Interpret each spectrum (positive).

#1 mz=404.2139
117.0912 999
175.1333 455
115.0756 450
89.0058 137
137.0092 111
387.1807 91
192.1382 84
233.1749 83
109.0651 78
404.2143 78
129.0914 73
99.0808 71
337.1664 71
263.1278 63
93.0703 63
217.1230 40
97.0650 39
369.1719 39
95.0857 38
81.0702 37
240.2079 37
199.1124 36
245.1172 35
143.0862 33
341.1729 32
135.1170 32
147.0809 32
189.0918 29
By mass alone: 129.0914 C7H13O2+, 117.0912 C6H13O2+, 115.0756 C6H11O2+, 109.0651 C7H9O+, 99.0808 C6H11O+, 93.0703 C7H9+. Formula candidates: C15H34NO11+ (71% of fragment height). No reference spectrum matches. Eluted at 467 s.

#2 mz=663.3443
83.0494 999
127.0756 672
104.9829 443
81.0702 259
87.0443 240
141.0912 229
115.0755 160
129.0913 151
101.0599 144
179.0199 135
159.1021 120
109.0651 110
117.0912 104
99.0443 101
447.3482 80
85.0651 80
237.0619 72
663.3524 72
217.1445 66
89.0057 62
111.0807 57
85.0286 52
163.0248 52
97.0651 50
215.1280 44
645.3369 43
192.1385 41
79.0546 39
By mass alone: 159.1021 C8H15O3+, 141.0912 C8H13O2+, 129.0913 C7H13O2+, 127.0756 C7H11O2+, 117.0912 C6H13O2+, 115.0755 C6H11O2+, 111.0807 C7H11O+, 109.0651 C7H9O+, 101.0599 C5H9O2+, 99.0443 C5H7O2+, 87.0443 C4H7O2+, 85.0651 C5H9O+, 85.0286 C4H5O2+, 83.0494 C5H7O+, 81.0702 C6H9+. Formula: undetermined. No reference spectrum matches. Eluted at 468 s.

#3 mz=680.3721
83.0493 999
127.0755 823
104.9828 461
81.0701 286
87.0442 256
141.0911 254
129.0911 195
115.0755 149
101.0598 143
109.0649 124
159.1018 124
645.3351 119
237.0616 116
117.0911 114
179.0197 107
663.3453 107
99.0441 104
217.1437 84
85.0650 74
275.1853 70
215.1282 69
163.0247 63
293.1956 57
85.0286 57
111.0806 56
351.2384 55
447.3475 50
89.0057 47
Mass differences fit NH3 to 663.3453, H2O + NH3 to 645.3351. By mass alone: 159.1018 C8H15O3+, 141.0911 C8H13O2+, 129.0911 C7H13O2+, 127.0755 C7H11O2+, 117.0911 C6H13O2+, 115.0755 C6H11O2+, 111.0806 C7H11O+, 109.0649 C7H9O+, 101.0598 C5H9O2+, 99.0441 C5H7O2+, 87.0442 C4H7O2+, 85.0650 C5H9O+, 85.0286 C4H5O2+, 83.0493 C5H7O+, 81.0701 C6H9+. Formula candidates: C32H55N3NaO11+ (100% of fragment height). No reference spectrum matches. Eluted at 470 s.

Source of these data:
Source given for the study: environmental samples
MS platform: Q Exactive
Study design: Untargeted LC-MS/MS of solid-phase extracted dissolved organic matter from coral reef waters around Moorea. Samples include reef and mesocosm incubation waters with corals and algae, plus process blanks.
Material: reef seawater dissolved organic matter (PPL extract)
Extract: solid-phase extraction (PPL)
Setting: coral reef, Moorea
Title: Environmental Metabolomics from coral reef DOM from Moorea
